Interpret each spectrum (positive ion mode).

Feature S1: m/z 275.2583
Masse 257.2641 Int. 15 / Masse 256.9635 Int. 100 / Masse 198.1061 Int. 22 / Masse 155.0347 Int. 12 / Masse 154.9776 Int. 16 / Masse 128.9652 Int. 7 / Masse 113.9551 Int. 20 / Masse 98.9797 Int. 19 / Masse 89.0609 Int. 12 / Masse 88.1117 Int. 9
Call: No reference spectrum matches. No confident formula. It comes off at 117 s.

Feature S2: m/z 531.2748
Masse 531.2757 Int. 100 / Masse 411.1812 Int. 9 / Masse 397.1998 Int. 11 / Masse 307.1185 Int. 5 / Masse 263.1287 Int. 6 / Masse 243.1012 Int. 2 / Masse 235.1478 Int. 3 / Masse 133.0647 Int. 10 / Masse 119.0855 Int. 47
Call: Tentative composition C33H39O6+. Another ion of the same compound would help confirm this. It comes off at 133 s.
Fragment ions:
- m/z 531.2757 C33H39O6+ (precursor)
- m/z 411.1812 C24H27O6+
- m/z 397.1998 C24H29O5+
- m/z 307.1185 C16H19O6+
- m/z 263.1287 C15H19O4+
- m/z 243.1012 C15H15O3+
- m/z 235.1478 C18H19+
- m/z 133.0647 C9H9O+
- m/z 119.0855 C9H11+

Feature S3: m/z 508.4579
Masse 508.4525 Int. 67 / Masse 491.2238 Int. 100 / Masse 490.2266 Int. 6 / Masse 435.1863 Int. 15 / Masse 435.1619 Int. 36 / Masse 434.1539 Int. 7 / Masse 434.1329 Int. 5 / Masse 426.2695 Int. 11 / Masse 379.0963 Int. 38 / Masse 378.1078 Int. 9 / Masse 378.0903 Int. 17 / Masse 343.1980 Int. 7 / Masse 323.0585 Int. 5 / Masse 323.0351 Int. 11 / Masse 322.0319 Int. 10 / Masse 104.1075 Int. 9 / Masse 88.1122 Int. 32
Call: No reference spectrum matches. No confident formula. By mass alone: 104.1075 C5H14NO+, 88.1122 C5H14N+. It comes off at 126 s.

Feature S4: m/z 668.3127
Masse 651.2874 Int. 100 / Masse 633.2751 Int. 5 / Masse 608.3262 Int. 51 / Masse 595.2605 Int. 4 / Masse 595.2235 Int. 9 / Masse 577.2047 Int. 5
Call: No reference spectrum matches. Ranked ion formulas (unconfirmed): C37H45F3N3O3S+ (86% of fragment height); C38H46F3NO4P+ (84% of fragment height). Precursor loses NH3 to 651.2874. It comes off at 119 s.

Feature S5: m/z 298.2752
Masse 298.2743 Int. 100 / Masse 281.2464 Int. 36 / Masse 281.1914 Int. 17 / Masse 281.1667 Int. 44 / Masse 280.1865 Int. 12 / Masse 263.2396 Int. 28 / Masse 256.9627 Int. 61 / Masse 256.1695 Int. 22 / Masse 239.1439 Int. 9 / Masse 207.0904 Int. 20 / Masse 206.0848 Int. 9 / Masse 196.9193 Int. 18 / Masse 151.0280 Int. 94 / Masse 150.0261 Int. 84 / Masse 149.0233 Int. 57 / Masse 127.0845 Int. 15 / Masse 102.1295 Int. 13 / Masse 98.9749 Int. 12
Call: Tentative composition C18H36NO2+. Some main peaks are unassigned, so the spectrum may be mixed. It comes off at 120 s.

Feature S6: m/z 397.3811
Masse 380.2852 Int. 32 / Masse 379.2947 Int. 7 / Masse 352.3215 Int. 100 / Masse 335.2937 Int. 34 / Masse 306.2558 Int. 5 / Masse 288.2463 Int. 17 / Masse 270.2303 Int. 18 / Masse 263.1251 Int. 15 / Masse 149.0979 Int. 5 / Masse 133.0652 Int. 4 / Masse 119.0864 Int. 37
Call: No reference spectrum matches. Ranked ion formulas (unconfirmed): C24H49N2O2+ (40% of fragment height). Precursor loses C2H7N to 352.3215. By mass alone: 119.0864 C9H11+. It comes off at 123 s.

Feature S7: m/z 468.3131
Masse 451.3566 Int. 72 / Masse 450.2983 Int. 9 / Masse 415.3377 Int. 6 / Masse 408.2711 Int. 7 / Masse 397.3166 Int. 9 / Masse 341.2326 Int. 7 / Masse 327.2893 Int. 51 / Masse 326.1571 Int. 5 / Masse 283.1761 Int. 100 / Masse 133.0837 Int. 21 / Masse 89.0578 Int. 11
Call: Ion formula C22H47NO7P+; adduct and structure open. It comes off at 115 s.

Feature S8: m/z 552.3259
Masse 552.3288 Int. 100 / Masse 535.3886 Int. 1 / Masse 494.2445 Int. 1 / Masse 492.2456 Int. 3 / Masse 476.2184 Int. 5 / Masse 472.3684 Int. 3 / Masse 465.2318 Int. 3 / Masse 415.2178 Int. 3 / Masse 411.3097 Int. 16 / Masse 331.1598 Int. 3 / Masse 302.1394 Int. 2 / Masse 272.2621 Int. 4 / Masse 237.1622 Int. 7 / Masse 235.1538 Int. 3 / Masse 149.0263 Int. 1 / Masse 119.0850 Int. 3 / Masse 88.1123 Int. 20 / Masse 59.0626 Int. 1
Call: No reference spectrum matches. No confident formula. Precursor loses SO3 to 472.3684. By mass alone: 119.0850 C9H11+, 88.1123 C5H14N+. It comes off at 113 s.

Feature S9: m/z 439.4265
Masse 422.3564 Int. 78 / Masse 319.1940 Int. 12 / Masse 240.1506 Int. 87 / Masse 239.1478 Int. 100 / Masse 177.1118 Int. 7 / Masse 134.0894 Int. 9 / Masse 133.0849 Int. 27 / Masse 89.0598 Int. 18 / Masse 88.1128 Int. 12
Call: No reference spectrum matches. No confident formula. By mass alone: 89.0598 C4H9O2+, 88.1128 C5H14N+. Possible markers: 89.0598 (polyethylene glycol unit). It comes off at 122 s.

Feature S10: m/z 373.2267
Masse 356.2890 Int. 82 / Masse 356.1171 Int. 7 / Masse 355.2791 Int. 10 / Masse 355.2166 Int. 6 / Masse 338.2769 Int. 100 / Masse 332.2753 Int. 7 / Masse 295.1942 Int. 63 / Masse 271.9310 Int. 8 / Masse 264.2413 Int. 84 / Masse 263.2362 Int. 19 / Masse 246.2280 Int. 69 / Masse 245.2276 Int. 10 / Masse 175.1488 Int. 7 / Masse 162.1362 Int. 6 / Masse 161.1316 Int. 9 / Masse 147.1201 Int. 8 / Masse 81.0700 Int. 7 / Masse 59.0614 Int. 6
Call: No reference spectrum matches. No confident formula. By mass alone: 81.0700 C6H9+. It comes off at 136 s.

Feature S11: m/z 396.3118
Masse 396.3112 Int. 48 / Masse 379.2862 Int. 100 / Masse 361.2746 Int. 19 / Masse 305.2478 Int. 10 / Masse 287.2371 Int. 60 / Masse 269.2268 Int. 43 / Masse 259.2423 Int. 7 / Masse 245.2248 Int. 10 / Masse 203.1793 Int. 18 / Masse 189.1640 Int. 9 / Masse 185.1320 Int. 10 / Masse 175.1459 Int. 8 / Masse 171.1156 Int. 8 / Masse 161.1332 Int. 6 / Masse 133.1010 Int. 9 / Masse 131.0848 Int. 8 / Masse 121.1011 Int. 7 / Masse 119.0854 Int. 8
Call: A weak lead: MG 20:4, C23H38O4, [M+NH4]+. It comes off at 128 s.
Fragment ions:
- m/z 396.3112 C23H42NO4+ (precursor)
- m/z 379.2862 C23H39O4+ (loss of NH3)
- m/z 361.2746 C23H37O3+ (loss of H2O + NH3)
- m/z 305.2478 C20H33O2+ (loss of C3H9NO2)
- m/z 287.2371 C20H31O+
- m/z 269.2268 C20H29+
- m/z 259.2423 C19H31+
- m/z 203.1793 C15H23+
- m/z 189.1640 C14H21+
- m/z 185.1320 C14H17+
- m/z 161.1332 C12H17+
- m/z 133.1010 C10H13+
- m/z 131.0848 C10H11+
- m/z 121.1011 C9H13+
- m/z 119.0854 C9H11+

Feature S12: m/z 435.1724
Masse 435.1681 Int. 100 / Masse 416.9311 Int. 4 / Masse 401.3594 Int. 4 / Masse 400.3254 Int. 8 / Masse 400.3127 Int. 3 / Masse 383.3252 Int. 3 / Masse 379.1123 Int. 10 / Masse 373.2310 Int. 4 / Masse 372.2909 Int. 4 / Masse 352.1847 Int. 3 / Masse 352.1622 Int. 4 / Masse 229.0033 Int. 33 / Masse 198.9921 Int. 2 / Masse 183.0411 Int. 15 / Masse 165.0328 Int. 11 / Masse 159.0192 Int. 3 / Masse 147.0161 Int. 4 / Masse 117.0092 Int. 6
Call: Ion C19H33O7P2+, likely [M+H]+ of C19H32O7P2; structure open. It comes off at 118 s.

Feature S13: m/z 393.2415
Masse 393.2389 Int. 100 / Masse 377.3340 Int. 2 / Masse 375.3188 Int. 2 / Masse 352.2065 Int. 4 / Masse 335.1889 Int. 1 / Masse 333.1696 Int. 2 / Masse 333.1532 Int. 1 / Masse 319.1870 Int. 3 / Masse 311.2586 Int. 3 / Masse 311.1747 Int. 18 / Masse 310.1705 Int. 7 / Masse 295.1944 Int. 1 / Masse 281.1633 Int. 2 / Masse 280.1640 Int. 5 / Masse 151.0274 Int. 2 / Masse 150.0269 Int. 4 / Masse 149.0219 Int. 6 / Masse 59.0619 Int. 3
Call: Ion formula C21H38KO4+; adduct and structure open. Another ion of the same compound would help confirm this. It comes off at 136 s.

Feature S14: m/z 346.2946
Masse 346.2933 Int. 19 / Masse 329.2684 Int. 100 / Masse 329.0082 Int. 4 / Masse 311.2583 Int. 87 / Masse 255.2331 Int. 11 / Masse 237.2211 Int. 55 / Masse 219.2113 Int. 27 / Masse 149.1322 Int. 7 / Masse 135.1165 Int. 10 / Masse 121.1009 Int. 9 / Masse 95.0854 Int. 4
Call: Ion C19H40NO4+, likely [M+NH4]+ of C19H36O4; structure open. Class: Glycerolipids. It comes off at 118 s.
Fragment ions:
- m/z 346.2933 C19H40NO4+ (precursor)
- m/z 329.2684 C19H37O4+ (loss of NH3)
- m/z 311.2583 C19H35O3+ (loss of H2O + NH3)
- m/z 255.2331 C16H31O2+ (loss of C3H9NO2)
- m/z 237.2211 C16H29O+
- m/z 219.2113 C16H27+
- m/z 149.1322 C11H17+
- m/z 135.1165 C10H15+
- m/z 121.1009 C9H13+
- m/z 95.0854 C7H11+

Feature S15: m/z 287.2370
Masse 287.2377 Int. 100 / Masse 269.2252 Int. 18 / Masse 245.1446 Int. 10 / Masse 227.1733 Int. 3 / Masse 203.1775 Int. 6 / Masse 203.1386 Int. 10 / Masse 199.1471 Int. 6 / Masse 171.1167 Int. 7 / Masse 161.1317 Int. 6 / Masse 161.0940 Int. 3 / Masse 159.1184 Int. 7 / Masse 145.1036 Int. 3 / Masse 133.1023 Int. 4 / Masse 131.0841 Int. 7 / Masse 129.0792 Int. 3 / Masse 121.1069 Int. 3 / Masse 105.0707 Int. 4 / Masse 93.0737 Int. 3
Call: Ion formula C20H31O+; adduct and structure open. It comes off at 130 s.

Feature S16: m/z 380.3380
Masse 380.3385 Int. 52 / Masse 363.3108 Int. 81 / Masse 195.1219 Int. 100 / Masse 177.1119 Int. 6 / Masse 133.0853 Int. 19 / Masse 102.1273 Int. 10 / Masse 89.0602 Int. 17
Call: Likely 3,6,9,12-Tetraoxatetracosan-1-ol, CCCCCCCCCCCCOCCOCCOCCOCCO or a close isomer (C20H42O5, [M+NH4]+). Class: Organooxygen compounds. It comes off at 110 s.
Fragment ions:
- m/z 380.3385 C20H46NO5+ (precursor)
- m/z 363.3108 C20H43O5+ (loss of NH3)
- m/z 195.1219 C8H19O5+
Chance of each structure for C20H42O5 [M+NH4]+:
- 0.79 3,6,9,12-Tetraoxatetracosan-1-ol, CCCCCCCCCCCCOCCOCCOCCOCCO
- 0.04 2-[2-[2-[2-(3-methylundecoxy)ethoxy]ethoxy]ethoxy]ethanol, CCCCCCCCC(C)CCOCCOCCOCCOCCO
- 0.17 not listed

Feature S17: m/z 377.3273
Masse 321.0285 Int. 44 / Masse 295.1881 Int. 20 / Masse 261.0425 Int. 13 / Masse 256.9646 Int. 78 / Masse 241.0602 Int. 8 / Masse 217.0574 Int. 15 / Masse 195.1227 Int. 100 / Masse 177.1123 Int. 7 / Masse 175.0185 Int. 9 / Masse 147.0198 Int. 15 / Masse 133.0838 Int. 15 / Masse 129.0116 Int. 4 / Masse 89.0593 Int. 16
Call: Tentatively 2-[2-[2-(2-tridecoxyethoxy)ethoxy]ethoxy]ethanol, CCCCCCCCCCCCCOCCOCCOCCOCCO or a related isomer (C21H44O5, [M+H]+). It comes off at 131 s.

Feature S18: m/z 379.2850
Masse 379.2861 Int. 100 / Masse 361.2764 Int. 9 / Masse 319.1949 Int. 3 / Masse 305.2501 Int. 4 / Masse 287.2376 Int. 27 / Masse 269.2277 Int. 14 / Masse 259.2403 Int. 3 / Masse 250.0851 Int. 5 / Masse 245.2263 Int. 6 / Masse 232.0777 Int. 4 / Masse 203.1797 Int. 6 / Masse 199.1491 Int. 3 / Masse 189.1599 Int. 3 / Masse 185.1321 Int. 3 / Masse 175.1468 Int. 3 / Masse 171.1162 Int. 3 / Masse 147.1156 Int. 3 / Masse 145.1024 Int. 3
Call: A weak lead: MG 20:4, C23H38O4, [M+H]+. It comes off at 128 s.
Fragment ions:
- m/z 379.2861 C23H39O4+ (precursor)
- m/z 287.2376 C20H31O+ (loss of C3H8O3)
- m/z 269.2277 C20H29+
- m/z 245.2263 C18H29+
- m/z 203.1797 C15H23+
- m/z 199.1491 C15H19+
- m/z 185.1321 C14H17+
- m/z 171.1162 C13H15+

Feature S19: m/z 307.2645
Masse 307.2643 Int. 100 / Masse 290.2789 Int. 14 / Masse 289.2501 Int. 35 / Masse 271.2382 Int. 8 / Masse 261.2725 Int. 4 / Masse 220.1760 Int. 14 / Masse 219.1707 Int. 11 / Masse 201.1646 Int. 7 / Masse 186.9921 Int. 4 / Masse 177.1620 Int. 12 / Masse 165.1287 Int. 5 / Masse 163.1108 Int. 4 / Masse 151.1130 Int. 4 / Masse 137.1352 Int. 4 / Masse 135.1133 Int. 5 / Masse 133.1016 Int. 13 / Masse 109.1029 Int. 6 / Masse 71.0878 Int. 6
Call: Tentative composition C20H35O2+. It comes off at 110 s.

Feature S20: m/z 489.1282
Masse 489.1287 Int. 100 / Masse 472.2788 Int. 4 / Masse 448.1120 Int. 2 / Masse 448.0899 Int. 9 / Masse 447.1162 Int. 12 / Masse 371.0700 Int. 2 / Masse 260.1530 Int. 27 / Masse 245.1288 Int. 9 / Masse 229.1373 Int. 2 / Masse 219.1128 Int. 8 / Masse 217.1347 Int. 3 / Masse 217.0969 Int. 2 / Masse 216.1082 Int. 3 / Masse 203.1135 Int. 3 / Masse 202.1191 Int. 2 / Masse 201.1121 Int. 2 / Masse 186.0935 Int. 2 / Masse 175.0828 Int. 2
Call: Likely C=CCN(CC=C)c1cc(NC(C)=O)c(N=Nc2c(Cl)cc([N+](=O)[O-])cc2[N+](=O)[O-])cc1OC (C21H21ClN6O6, [M+H]+). Class: Benzene and substituted derivatives. It comes off at 111 s.
Fragment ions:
- m/z 489.1287 C21H22ClN6O6+ (precursor)
- m/z 448.0899 C18H17ClN6O6+•
- m/z 447.1162 C19H20ClN6O5+ (loss of C2H2O)
- m/z 260.1530 C15H20N2O2+•
- m/z 216.1082 C7H14N5O3+
- m/z 203.1135 C7H15N4O3+
- m/z 202.1191 C8H16N3O3+
- m/z 201.1121 C10H17O4+
- m/z 175.0828 C5H11N4O3+
Chance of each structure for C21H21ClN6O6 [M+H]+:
- 0.72 C=CCN(CC=C)c1cc(NC(C)=O)c(N=Nc2c(Cl)cc([N+](=O)[O-])cc2[N+](=O)[O-])cc1OC
- 0.28 not listed

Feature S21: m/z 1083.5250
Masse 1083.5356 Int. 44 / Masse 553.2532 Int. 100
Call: Tentative composition C66H76NaO12+. Another ion of the same compound would help confirm this. Some main peaks are unassigned, so the spectrum may be mixed. It comes off at 135 s.

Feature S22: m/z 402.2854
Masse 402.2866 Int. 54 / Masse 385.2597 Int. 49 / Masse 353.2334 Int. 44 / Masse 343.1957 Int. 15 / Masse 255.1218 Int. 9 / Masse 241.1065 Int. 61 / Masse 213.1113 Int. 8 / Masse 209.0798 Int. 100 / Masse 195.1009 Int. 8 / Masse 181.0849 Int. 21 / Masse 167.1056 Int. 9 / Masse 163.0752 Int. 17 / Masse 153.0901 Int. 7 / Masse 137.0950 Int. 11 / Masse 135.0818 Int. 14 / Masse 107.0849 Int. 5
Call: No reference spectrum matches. No confident formula. Precursor loses NH3 to 385.2597. By mass alone: 107.0849 C8H11+. It comes off at 111 s.

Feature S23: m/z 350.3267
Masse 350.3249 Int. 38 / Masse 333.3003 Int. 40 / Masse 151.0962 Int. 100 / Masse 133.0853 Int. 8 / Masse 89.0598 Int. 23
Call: Tentatively 2-[2-(2-tridecoxyethoxy)ethoxy]ethanol, CCCCCCCCCCCCCOCCOCCOCCO or a related isomer (C19H40O4, [M+NH4]+). Class: Organooxygen compounds. It comes off at 133 s.
Fragment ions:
- m/z 350.3249 C19H44NO4+ (precursor)
- m/z 333.3003 C19H41O4+ (loss of NH3)
- m/z 151.0962 C6H15O4+
Chance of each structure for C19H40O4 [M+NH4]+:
- 0.51 2-[2-(2-tridecoxyethoxy)ethoxy]ethanol, CCCCCCCCCCCCCOCCOCCOCCO
- 0.49 not listed

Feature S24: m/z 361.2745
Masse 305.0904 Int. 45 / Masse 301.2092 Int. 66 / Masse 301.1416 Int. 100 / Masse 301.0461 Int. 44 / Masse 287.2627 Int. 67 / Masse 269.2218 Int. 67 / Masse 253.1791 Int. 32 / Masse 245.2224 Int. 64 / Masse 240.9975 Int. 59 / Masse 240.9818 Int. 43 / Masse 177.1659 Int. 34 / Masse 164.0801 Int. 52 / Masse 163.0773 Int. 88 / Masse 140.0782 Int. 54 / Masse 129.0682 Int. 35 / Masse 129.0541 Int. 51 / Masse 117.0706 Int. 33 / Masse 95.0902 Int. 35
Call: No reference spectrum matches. No confident formula. By mass alone: 117.0706 C9H9+. It comes off at 131 s.

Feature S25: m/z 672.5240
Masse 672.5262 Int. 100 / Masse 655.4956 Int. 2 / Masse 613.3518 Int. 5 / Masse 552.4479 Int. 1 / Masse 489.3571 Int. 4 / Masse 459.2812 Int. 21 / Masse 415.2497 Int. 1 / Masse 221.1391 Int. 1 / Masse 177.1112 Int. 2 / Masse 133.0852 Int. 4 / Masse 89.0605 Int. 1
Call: Ion C34H74NO11+, likely [M+NH4]+ of C34H70O11; structure open. Class: Organooxygen compounds. It comes off at 134 s.
Fragment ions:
- m/z 672.5262 C34H74NO11+ (precursor)
- m/z 655.4956 C34H71O11+ (loss of NH3)
- m/z 552.4479 C29H62NO8+
- m/z 459.2812 C20H43O11+
- m/z 221.1391 C10H21O5+
- m/z 133.0852 C6H13O3+
- m/z 89.0605 C4H9O2+
Chance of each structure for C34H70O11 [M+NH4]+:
- 0.35 CCCCCCCCCCCCCCOCCOCCOCCOCCOCCOCCOCCOCCOCCOCCO
- 0.05 CCCCCCCCCCCCC(C)OCCOCCOCCOCCOCCOCCOCCOCCOCCOCCO (in silico)
- 0.60 not listed

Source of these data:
Organism or sample type: Homo sapiens
Medium: delipidated serum DMEM
Material: HuH-7_Lok liver cell line cells
Genotype: PNPLA3 wild type overexpression
Treatment: BSA-oleate
Strain: HuH-7_Lok
Dose: 200 µM oleate for 24 h
Title: Metabolomics Workbench ST000679 - GNPS - Functional genomics study on Non Alcoholic fatty liver disease (NAFLD) - part II
Tags: Metabolomics Workbench, ST000679, MS analysis
MassIVE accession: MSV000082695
